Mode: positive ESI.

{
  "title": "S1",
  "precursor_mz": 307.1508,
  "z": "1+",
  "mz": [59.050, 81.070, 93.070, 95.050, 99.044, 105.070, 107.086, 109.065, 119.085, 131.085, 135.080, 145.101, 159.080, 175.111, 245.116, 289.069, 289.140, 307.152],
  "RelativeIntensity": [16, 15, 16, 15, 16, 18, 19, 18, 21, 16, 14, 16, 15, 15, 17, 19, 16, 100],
  "ion": ["C3H7O+", "C6H9+", "C7H9+", "C6H7O+", "C5H7O2+", "C8H9+", "C8H11+", "C7H9O+", "C9H11+", "", "C9H11O+", "", "C11H11O+", "C12H15O+", "", "", "C15H22NaO4+ (loss of H2O)", "precursor"]
}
Best ion formula, uncertain: C15H24NaO5+. This scan alone may not settle the call. Confidence 0.77. RT = 2.8 min

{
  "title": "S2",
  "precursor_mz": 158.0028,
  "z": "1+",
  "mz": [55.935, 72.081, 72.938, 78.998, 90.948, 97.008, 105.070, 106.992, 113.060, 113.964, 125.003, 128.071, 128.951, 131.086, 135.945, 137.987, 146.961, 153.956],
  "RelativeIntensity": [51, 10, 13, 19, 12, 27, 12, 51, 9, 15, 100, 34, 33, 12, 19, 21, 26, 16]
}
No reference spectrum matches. No confident formula. RT = 2.8 min

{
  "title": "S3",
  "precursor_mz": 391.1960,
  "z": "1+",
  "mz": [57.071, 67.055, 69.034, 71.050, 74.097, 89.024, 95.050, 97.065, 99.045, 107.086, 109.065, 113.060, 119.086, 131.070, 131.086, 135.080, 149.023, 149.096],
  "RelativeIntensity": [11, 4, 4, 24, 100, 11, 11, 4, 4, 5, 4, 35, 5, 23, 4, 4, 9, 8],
  "ion": ["C4H9+", "C5H7+", "C4H5O+", "C4H7O+", "", "C3H5O3+", "C6H7O+", "C6H9O+", "C5H7O2+", "C8H11+", "C7H9O+", "C6H9O2+", "C9H11+", "C6H11O3+", "", "", "C8H5O3+", "C10H13O+"]
}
Best ion formula, uncertain: C18H31O9+. Confidence 0.60. RT = 2.8 min

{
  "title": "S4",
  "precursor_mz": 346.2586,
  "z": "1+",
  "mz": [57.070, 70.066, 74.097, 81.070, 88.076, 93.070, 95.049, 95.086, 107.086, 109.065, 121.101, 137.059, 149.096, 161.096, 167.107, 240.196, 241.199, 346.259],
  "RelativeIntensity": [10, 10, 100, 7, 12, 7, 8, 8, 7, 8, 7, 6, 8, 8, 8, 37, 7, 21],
  "ion": ["C4H9+", "C4H8N+", "C4H12N+", "C6H9+", "C4H10NO+", "C7H9+", "C6H7O+", "C7H11+", "C8H11+", "C7H9O+", "", "C8H9O2+", "C10H13O+", "C11H13O+", "C10H15O2+", "C14H26NO2+", "", "precursor"]
}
Best ion formula, uncertain: C18H36NO5+. Confidence 0.60. RT = 2.8 min

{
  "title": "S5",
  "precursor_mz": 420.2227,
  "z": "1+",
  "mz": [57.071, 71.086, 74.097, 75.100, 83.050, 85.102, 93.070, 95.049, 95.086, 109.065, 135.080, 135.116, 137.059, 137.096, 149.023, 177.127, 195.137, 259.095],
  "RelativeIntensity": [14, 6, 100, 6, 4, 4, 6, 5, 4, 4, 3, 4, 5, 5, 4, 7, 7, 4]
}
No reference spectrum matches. No confident formula. Small ions: 95.049 C6H7O+, 93.070 C7H9+, 71.086 C5H11+. RT = 2.8 min

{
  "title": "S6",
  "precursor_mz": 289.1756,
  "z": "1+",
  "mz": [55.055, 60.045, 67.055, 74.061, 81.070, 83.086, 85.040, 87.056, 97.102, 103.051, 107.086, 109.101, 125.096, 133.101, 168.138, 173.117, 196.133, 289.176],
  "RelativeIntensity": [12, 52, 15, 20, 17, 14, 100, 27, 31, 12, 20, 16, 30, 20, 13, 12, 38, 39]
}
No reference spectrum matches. No confident formula. Small ions: 168.138 C10H18NO+, 125.096 C8H13O+, 109.101 C8H13+, 107.086 C8H11+, 103.051 C3H7N2O2+, 97.102 C7H13+, 87.056 C3H7N2O+, 85.040 C3H5N2O+, 83.086 C6H11+, 67.055 C5H7+. RT = 2.8 min

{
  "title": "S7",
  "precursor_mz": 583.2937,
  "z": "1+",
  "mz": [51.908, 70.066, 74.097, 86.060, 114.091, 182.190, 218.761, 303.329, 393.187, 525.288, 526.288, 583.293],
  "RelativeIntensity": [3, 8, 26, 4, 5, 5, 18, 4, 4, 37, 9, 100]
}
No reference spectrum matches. No confident formula. Small ions: 114.091 C6H12NO+, 86.060 C4H8NO+, 70.066 C4H8N+. Possible markers: 70.066 (proline immonium). RT = 2.8 min

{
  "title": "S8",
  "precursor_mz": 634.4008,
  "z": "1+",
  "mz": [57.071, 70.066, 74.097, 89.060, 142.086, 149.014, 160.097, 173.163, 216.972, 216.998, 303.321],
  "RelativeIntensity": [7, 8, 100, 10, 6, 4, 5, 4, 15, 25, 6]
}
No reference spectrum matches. No confident formula. Small ions: 142.086 C7H12NO2+, 74.097 C4H12N+. RT = 2.8 min

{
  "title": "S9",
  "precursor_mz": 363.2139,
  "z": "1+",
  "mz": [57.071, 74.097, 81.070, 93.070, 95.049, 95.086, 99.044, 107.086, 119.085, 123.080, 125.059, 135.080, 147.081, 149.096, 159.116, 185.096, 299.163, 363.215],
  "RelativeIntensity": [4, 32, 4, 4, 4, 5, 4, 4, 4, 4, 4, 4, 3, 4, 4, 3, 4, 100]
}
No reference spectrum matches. No confident formula. Small ions: 149.096 C10H13O+, 135.080 C9H11O+, 123.080 C8H11O+, 119.085 C9H11+, 107.086 C8H11+, 99.044 C5H7O2+, 95.086 C7H11+, 95.049 C6H7O+, 93.070 C7H9+, 81.070 C6H9+. RT = 2.8 min

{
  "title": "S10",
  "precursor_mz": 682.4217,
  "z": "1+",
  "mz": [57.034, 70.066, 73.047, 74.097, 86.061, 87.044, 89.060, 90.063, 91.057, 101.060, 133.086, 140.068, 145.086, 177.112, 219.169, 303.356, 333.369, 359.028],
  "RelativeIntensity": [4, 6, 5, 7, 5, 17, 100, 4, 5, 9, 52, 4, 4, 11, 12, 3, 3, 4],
  "ion": ["", "", "", "", "", "C4H7O2+", "C4H9O2+", "", "", "C5H9O2+", "", "", "", "C8H17O4+", "", "", "", ""]
}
Likely formula C29H60O16 ([M+NH4]+, ion C29H64NO16+). Confidence 0.76. RT = 2.8 min.
Structure candidates for C29H60O16 [M+NH4]+, most likely first: OCCOCCOCCOCCOCCOCCOCCOCC(O)COCCOCCOCCOCCOCCOCCO (in silico), p=0.09; COC(O)COCCOCCOCCOCCOCCOCCOCCOCCOCCOCCOCCOCCOCCO, p=0.05; OCCOCCOCCOCCOCCOCCOCC(O)CC(O)COCCOCCOCCOCCOCCOCCO (in silico), p=0.03; other, p=0.83

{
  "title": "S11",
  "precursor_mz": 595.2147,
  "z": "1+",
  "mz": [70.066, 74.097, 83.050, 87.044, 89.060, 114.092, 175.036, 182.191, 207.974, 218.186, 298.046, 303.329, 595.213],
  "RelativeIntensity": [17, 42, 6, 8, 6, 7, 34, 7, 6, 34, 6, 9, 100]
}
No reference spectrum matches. No confident formula. Small ions: 89.060 C4H9O2+, 87.044 C4H7O2+. RT = 2.9 min

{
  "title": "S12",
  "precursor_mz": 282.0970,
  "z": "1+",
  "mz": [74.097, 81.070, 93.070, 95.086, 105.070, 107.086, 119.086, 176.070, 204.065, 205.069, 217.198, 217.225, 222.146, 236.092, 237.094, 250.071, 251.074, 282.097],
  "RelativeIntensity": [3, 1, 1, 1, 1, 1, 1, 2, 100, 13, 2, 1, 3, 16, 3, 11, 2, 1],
  "ion": ["", "", "", "", "", "", "", "", "C11H10NO3+ (loss of C2H6O3)", "", "", "", "", "C12H14NO4+ (loss of CH2O2)", "", "C12H12NO5+ (loss of CH4O)", "", "precursor"]
}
Best ion formula, uncertain: C13H16NO6+. Confidence 0.64. RT = 2.9 min

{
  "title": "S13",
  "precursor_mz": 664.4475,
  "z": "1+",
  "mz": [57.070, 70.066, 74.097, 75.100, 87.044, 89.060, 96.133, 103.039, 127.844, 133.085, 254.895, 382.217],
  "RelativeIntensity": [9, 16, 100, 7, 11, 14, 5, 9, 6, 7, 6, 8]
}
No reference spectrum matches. No confident formula. Small ions: 103.039 C4H7O3+, 89.060 C4H9O2+, 87.044 C4H7O2+, 74.097 C4H12N+, 70.066 C4H8N+. Possible markers: 70.066 (proline immonium). RT = 2.9 min

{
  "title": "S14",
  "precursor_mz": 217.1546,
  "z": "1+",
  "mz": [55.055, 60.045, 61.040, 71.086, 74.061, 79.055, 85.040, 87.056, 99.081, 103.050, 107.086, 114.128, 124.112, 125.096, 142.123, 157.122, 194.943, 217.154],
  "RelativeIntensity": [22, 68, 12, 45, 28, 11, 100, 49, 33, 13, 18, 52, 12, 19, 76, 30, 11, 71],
  "ion": ["C4H7+", "C2H6NO+", "", "C5H11+", "C3H8NO+", "C6H7+", "C3H5N2O+", "C3H7N2O+", "C6H11O+", "C3H7N2O2+", "C8H11+", "C7H16N+", "C8H14N+ (loss of C2H7NO3)", "C8H13O+ (loss of C2H8N2O2)", "C8H16NO+ (loss of C2H5NO2)", "C9H17O2+ (loss of CH4N2O)", "", "precursor"]
}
Likely formula C10H20N2O3 ([M+H]+, ion C10H21N2O3+). Confidence 0.89. RT = 2.9 min

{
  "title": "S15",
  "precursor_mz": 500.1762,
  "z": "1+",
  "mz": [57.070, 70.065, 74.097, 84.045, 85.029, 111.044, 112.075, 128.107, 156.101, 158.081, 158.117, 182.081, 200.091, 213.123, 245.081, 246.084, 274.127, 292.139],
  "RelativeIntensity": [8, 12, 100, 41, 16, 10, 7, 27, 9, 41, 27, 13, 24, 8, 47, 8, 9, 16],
  "ion": ["C4H9+", "C4H8N+", "C4H12N+", "C4H6NO+", "C4H5O2+", "C6H7O2+", "C6H10NO+", "C7H14NO+", "C8H14NO2+", "C7H12NO3+", "C8H16NO2+", "C9H12NO3+", "C9H14NO4+", "", "C14H13O4+", "", "", "C12H22NO7+"]
}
Best ion formula, uncertain: C22H30NO12+. Confidence 0.86. RT = 2.9 min

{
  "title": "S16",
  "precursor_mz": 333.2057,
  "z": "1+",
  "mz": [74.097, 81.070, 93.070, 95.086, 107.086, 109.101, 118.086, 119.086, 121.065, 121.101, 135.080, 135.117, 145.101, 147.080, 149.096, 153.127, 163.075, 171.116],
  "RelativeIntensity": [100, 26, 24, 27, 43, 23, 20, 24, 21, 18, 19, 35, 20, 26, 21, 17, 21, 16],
  "ion": ["", "C6H9+", "C7H9+", "C7H11+", "C8H11+", "C8H13+", "", "C9H11+", "C8H9O+", "", "C9H11O+", "", "", "C10H11O+", "C10H13O+", "C10H17O+", "C10H11O2+", ""]
}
Likely formula C20H28O4 ([M+H]+, ion C20H29O4+). Confidence 0.80. RT = 3.0 min

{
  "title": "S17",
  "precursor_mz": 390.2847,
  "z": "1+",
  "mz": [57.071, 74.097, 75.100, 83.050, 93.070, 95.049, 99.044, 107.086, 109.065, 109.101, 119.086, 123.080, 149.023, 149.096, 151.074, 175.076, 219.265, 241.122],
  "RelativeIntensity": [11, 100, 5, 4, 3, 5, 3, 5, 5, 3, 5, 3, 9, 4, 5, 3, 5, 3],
  "ion": ["C4H9+", "C4H12N+", "", "", "", "C6H7O+", "", "C8H11+", "C7H9O+", "", "C9H11+", "", "C8H5O3+", "", "", "", "", ""]
}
Best ion formula, uncertain: C20H40NO6+. Confidence 0.84. RT = 3.0 min

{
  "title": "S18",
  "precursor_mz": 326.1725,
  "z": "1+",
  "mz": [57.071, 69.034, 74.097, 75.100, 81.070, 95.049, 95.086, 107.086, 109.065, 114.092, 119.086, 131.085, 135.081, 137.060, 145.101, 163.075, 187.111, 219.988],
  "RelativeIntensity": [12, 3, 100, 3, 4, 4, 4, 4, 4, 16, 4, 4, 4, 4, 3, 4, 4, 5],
  "ion": ["C4H9+", "", "C4H12N+", "", "C6H9+", "", "C7H11+", "", "C7H9O+", "C6H12NO+", "C9H11+", "", "", "", "", "", "C13H15O+", ""]
}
Best ion formula, uncertain: C15H29KNO4+. Another ion of the same compound would help confirm this. Confidence 0.62. RT = 3.0 min

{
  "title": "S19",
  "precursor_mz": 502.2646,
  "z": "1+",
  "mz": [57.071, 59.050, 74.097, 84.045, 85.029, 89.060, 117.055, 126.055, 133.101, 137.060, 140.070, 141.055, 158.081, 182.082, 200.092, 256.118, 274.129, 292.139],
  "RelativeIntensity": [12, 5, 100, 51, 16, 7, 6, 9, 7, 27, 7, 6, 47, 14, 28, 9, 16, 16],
  "ion": ["C4H9+", "C3H7O+", "C4H12N+", "C4H6NO+", "C4H5O2+", "C4H9O2+", "C5H9O3+", "C6H8NO2+", "", "C8H9O2+", "C7H10NO2+", "C7H9O3+", "C7H12NO3+", "C9H12NO3+", "C9H14NO4+", "C12H18NO5+", "C12H20NO6+", "C12H22NO7+"]
}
Best ion formula, uncertain: C24H40NO10+. Confidence 0.83. RT = 3.0 min

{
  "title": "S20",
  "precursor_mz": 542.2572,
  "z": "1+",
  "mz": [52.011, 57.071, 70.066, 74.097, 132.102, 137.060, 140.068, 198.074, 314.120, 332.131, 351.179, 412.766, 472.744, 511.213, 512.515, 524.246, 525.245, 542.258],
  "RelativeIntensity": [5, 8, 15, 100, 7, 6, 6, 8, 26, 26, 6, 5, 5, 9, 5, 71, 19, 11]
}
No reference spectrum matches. No confident formula. Small ions: 137.060 C8H9O2+, 132.102 C6H14NO2+. RT = 3.0 min

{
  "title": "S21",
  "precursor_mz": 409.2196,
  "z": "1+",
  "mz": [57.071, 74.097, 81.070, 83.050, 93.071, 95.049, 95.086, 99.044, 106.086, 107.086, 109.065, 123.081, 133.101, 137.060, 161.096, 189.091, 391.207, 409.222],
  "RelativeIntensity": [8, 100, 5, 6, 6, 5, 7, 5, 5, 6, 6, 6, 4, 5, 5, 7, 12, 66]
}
Best ion formula, uncertain: C20H34NaO7+. The call may need more than this one scan. Some main peaks are unassigned, so the spectrum may be mixed. RT = 3.0 min

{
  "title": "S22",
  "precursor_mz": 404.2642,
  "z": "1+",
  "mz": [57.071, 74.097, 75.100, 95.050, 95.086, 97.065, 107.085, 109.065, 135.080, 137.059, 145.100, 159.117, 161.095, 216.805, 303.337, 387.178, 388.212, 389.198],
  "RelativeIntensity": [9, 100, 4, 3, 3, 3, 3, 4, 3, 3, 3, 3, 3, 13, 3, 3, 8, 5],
  "ion": ["C4H9+", "C4H12N+", "", "", "", "", "", "", "", "", "", "", "", "", "", "", "", ""]
}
Best ion formula, uncertain: C20H38NO7+. Confidence 0.59. RT = 3.0 min

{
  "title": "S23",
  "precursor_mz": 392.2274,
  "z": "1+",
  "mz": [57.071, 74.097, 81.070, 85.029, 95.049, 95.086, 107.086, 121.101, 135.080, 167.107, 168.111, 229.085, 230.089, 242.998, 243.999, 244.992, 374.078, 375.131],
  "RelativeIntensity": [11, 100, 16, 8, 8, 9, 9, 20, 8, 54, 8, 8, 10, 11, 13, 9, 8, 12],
  "ion": ["C4H9+", "", "C6H9+", "C4H5O2+", "C6H7O+", "C7H11+", "C8H11+", "", "C9H11O+", "C10H15O2+", "", "", "", "", "", "", "", ""]
}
Best ion formula, uncertain: C18H34NO8+. The call may need more than this one scan. Confidence 0.63. RT = 3.0 min

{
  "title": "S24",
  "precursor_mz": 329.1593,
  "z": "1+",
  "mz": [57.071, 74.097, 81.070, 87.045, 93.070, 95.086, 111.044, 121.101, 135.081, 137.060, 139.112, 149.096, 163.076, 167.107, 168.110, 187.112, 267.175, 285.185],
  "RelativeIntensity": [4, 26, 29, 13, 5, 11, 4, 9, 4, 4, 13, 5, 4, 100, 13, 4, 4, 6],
  "ion": ["C4H9+", "", "C6H9+", "C4H7O2+", "C7H9+", "C7H11+", "C6H7O2+", "", "C9H11O+", "C8H9O2+", "C9H15O+", "C10H13O+", "", "C10H15O2+", "", "", "", ""]
}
Likely formula C16H24O7 ([M+H]+, ion C16H25O7+). Confidence 0.84. RT = 3.0 min

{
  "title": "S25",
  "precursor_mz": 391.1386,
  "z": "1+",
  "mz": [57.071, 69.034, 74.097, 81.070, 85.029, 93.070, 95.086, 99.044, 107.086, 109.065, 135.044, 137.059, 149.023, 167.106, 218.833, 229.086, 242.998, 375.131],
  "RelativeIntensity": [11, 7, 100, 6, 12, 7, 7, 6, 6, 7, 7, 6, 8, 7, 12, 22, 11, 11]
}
Likely formula C20H22O8 ([M+H]+, ion C20H23O8+). Some main peaks are unassigned, so the spectrum may be mixed. RT = 3.1 min

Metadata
Source given for the study: environmental samples
Mass spectrometer: Q Exactive HF
Preparation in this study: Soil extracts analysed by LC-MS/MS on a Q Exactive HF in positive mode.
Method: positive mode LC-MS/MS, Q Exactive HF
Setting: forest
Material: forest soil
Study: Tuebingen Forest Soil Meta-Metabolome
Tags: Soil, Meta-Metabolome
